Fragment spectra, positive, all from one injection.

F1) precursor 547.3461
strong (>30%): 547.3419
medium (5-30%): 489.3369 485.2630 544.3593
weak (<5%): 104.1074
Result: Tentative composition C26H52NaO10+. This scan alone may not settle the call. Elutes at 400 s.

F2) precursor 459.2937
strong (>30%): 459.2936 [C22H44NaO8+ (precursor)]
medium (5-30%): 401.2888 [C22H41O6+ (H3NaO2 lost)]
weak (<5%): 402.2848 175.1469 [C13H19+] 149.0962 [C10H13O+] 233.1492 121.1021 161.1322 [C12H17+] 185.1350 147.1165 [C11H15+] 189.1609 177.1618 319.1368 105.0679
Result: Tentative composition C22H44NaO8+. This scan alone may not settle the call. Elutes at 399 s.
Ranked candidates for C22H44O8 [M+Na]+: CCCCCCCCCCOCCOCCOCCOCCOCCOCC(=O)O (0.29); something else (0.71)

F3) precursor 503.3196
strong (>30%): 503.3196 [C24H48NaO9+ (precursor)]
medium (5-30%): 445.3150 [C24H45O7+ (H3NaO2 lost)]
weak (<5%): 446.3171 465.3373 501.2928 447.3261
Result: Tentative composition C24H48NaO9+. This scan alone may not settle the call. Elutes at 398 s.
Ranked candidates for C24H48O9 [M+Na]+: CCCCCCCCCCOCCOCCOCCOCCOCCOCCOCC(=O)O (0.29); something else (0.71)

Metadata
Source: Mus musculus
MS platform: maXis
Treatment: DREADD stimulation
Method: C18 UHPLC maXis positive
Extract: 50% methanol
Latitude and longitude as deposited: 34.15 N, 118.14 W
Material: fecal pellet
Genotype: ChAT-Cre
Time: post-injection day 9
Study: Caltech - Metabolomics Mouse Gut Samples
Tags: mouse, fecal, cecum
Repository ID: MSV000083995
